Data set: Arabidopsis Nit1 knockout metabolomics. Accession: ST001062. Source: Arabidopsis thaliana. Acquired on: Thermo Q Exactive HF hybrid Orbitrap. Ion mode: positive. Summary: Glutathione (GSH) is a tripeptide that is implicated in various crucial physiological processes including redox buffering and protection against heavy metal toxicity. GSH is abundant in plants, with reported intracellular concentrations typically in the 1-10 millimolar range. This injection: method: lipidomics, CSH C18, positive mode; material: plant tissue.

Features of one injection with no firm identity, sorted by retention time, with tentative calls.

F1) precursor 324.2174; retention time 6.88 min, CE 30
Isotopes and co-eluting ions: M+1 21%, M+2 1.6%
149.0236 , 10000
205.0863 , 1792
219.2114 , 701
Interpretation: C18H30NO4+; most likely C18H26O4 as [M+NH4]+. No structure assigned. Likely class: Benzene and substituted derivatives. Estimated probability 0.96.
Candidates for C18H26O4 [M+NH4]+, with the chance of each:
  0.13 1-O-butyl 2-O-hexyl benzene-1,2-dicarboxylate, CCCCCCOC(=O)c1ccccc1C(=O)OCCCC
  0.87 something else
Peaks:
  149.0236 = C8H5O3+
  219.2114 = C16H27+

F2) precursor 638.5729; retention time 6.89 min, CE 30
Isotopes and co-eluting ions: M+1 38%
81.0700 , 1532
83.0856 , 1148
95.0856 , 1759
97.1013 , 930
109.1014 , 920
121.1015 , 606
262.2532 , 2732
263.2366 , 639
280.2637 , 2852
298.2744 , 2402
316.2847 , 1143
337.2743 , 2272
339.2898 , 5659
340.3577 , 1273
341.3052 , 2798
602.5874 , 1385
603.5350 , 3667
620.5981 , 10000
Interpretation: Composition C39H76NO5+; not identified further. Likely class: Glycerolipids. Estimated probability 1.00.
Peaks:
  81.0700 = C6H9+
  83.0856 = C6H11+
  95.0856 = C7H11+
  97.1013 = C7H13+
  109.1014 = C8H13+
  121.1015 = C9H13+
  262.2532 = C18H32N+
  263.2366 = C18H31O+
  280.2637 = C18H34NO+
  298.2744 = C18H36NO2+
  316.2847 = C18H38NO3+
  337.2743 = C21H37O3+
  339.2898 = C21H39O3+
  340.3577 = C22H46NO+
  341.3052 = C21H41O3+
  603.5350 = C39H71O4+ (loss of H2O + NH3)

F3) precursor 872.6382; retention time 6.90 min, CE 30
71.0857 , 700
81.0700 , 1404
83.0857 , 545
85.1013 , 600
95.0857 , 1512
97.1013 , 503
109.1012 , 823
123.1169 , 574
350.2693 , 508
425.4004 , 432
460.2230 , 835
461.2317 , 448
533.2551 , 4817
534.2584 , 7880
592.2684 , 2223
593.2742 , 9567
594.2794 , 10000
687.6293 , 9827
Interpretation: Best ion formula, uncertain: C48H91NO10P+. The spectrum may be mixed.
